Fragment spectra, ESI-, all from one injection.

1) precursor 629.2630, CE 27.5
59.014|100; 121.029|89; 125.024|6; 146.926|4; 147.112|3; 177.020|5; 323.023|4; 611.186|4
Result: Fragments with one fitting formula: 125.024 C6H5O3-, 59.014 C2H3O2-.

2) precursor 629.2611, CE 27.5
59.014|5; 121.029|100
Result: Best ion formula, uncertain: C33H41O12-.
Fragment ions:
- 59.014 = C2H3O2-
- 121.029 = C7H5O2-
Chance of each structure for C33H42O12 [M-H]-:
- CC(=O)OC1CC2(O)C(OC(=O)c3ccccc3)C3C4(OC(C)=O)COC4CC(O)C3(C)C(O)C(OC(C)=O)C(=C1C)C2(C)C: 29%
- not listed: 71%

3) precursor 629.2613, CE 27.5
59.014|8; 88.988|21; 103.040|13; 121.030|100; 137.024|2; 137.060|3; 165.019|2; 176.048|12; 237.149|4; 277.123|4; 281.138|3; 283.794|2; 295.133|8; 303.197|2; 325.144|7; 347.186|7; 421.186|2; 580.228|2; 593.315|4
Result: Best ion formula, uncertain: C33H41O12-.
Fragment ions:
- 59.014 = C2H3O2-
- 88.988 = C2HO4-
- 103.040 = C4H7O3-
- 121.030 = C7H5O2-
- 176.048 = C10H8O3-•
- 295.133 = C19H19O3-
- 325.144 = C20H21O4-
- 347.186 = C20H27O5-

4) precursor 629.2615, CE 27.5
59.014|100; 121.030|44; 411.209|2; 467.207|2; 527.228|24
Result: Fragments with one fitting formula: 59.014 C2H3O2-. Candidate ion formulas, none certain: C34H37N4O8- (83% of fragment height).

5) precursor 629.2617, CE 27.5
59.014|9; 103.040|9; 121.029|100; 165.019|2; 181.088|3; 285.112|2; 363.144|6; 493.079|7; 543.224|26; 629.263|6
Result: Best ion formula, uncertain: C33H41O12-.
Fragment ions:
- 59.014 = C2H3O2-
- 103.040 = C4H7O3-
- 121.029 = C7H5O2-
- 543.224 = C29H35O10- (loss of C4H6O2)
- 629.263 = C33H41O12- (precursor)

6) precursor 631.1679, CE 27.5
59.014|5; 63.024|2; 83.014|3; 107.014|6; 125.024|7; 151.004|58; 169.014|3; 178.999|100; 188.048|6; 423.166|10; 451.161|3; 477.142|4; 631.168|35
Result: Candidate ion formulas, none certain: C30H31O15- (98% of fragment height). If right, neutral C30H32O15, [M-H]-. Assuming C30H31O15-: fragments: 477.142 C23H25O11-, 125.024 C6H5O3-, 59.014 C2H3O2-.

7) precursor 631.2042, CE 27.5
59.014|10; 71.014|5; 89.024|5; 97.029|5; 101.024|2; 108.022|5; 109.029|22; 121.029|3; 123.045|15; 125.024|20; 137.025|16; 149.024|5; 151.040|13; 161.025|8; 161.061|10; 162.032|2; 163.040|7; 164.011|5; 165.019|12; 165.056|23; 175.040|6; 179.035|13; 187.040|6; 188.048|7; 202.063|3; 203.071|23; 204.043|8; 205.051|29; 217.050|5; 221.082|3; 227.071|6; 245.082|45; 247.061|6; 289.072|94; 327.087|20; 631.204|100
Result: Best ion formula, uncertain: C31H35O14-.
Fragment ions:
- 59.014 = C2H3O2-
- 71.014 = C3H3O2-
- 89.024 = C3H5O3-
- 97.029 = C5H5O2-
- 109.029 = C6H5O2-
- 123.045 = C7H7O2-
- 125.024 = C6H5O3-
- 137.025 = C7H5O3-
- 149.024 = C8H5O3-
- 151.040 = C8H7O3-
- 161.025 = C9H5O3-
- 161.061 = C10H9O2-
- 163.040 = C9H7O3-
- 165.019 = C8H5O4-
- 165.056 = C9H9O3-
- 175.040 = C10H7O3-
- 179.035 = C9H7O4-
- 187.040 = C11H7O3-
- 203.071 = C12H11O3-
- 205.051 = C11H9O4-
- 217.050 = C12H9O4-
- 227.071 = C14H11O3-
- 245.082 = C14H13O4-
- 247.061 = C13H11O5-
- 289.072 = C15H13O6-
- 327.087 = C18H15O6-
- 631.204 = C31H35O14- (precursor)

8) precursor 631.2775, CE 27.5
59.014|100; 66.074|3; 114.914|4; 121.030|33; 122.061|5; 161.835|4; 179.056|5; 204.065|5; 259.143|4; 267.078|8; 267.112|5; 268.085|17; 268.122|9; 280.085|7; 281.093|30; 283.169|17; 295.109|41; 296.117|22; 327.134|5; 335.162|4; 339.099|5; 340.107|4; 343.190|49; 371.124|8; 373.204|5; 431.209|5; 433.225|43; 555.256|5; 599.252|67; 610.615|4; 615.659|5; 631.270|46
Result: Precursor loses CH4O to 599.252. Fragments with one fitting formula: 59.014 C2H3O2-. Candidate ion formulas, none certain: C34H39N4O8- (92% of fragment height).

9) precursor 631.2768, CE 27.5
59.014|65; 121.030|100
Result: Best ion formula, uncertain: C33H43O12-.
Fragment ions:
- 59.014 = C2H3O2-
- 121.030 = C7H5O2-
Chance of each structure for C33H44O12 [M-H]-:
- CC(=O)OC1=C(C)C(O)C2C(OC(=O)c3ccccc3)C(C)C(O)C2(O)C(O)C(C)=CCC(C)(C)C(OC(C)=O)C1OC(C)=O: 14%
- not listed: 86%

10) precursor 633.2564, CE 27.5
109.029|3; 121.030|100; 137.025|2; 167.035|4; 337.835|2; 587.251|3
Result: Candidate ion formulas, none certain: C32H41O13- (64% of fragment height); C33H37N4O9- (69% of fragment height). Assuming C32H41O13-: main product ions: 167.035 C8H7O4-, 121.030 C7H5O2-.

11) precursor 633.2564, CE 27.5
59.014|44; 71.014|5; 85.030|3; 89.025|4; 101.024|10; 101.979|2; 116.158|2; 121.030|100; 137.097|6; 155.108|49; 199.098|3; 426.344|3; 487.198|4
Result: Fragments with one fitting formula: 155.108 C9H15O2-, 137.097 C9H13O-, 101.024 C4H5O3-, 71.014 C3H3O2-, 59.014 C2H3O2-. Candidate ion formulas, none certain: C32H41O13- (89% of fragment height).

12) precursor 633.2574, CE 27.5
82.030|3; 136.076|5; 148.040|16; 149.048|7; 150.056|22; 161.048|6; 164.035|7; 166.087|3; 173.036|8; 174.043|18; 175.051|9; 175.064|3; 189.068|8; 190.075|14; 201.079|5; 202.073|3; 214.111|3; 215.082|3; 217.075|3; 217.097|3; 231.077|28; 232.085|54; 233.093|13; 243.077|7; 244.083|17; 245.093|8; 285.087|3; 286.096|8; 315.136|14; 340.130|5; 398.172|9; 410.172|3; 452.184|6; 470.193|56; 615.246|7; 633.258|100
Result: Precursor loses H2O to 615.246. Candidate ion formulas, none certain: C33H37N4O9- (100% of fragment height).

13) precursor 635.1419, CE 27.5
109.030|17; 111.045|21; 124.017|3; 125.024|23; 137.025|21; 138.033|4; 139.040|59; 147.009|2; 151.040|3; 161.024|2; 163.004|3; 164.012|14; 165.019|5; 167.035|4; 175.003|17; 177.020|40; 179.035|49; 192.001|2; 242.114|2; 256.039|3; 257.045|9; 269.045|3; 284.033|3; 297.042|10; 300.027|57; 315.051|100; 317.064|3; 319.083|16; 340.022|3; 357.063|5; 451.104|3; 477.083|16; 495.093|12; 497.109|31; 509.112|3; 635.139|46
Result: Best ion formula, uncertain: C32H27O14-.
Fragment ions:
- 109.030 = C6H5O2-
- 111.045 = C6H7O2-
- 125.024 = C6H5O3-
- 137.025 = C7H5O3-
- 139.040 = C7H7O3-
- 165.019 = C8H5O4-
- 177.020 = C9H5O4-
- 179.035 = C9H7O4-
- 297.042 = C16H9O6-
- 300.027 = C15H8O7-•
- 315.051 = C16H11O7-
- 319.083 = C16H15O7-
- 477.083 = C25H17O10-
- 495.093 = C25H19O11-
- 497.109 = C25H21O11-
- 635.139 = C32H27O14- (precursor)

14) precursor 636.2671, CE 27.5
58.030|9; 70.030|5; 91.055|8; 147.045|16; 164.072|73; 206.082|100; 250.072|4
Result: Candidate ion formulas, none certain: C31H42NO13- (97% of fragment height). If right, neutral C31H43NO13, [M-H]-. Assuming C31H42NO13-: fragments: 250.072 C12H12NO5-, 206.082 C11H12NO3-, 164.072 C9H10NO2-, 147.045 C9H7O2-, 91.055 C7H7-, 70.030 C3H4NO-, 58.030 C2H4NO-.

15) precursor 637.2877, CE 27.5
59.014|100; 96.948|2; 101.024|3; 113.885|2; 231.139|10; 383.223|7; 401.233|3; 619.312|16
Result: Fragments with one fitting formula: 59.014 C2H3O2-. Candidate ion formulas, none certain: C32H45O13- (64% of fragment height).

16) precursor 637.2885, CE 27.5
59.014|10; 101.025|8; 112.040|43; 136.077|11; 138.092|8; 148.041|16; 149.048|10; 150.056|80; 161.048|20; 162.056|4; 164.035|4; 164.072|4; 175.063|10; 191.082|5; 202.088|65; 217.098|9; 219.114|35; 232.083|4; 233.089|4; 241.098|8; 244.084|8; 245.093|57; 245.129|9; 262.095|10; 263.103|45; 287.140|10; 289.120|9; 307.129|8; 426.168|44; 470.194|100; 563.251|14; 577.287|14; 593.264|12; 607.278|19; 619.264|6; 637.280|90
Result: Precursor loses CH2O to 607.278. Fragments with one fitting formula: 138.092 C8H12NO-, 136.077 C8H10NO-, 112.040 C5H6NO2-, 101.025 C4H5O3-, 59.014 C2H3O2-.

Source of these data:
Source given for the study: Taxus wallichiana var. chinensis
MS platform: Q Exactive
Title: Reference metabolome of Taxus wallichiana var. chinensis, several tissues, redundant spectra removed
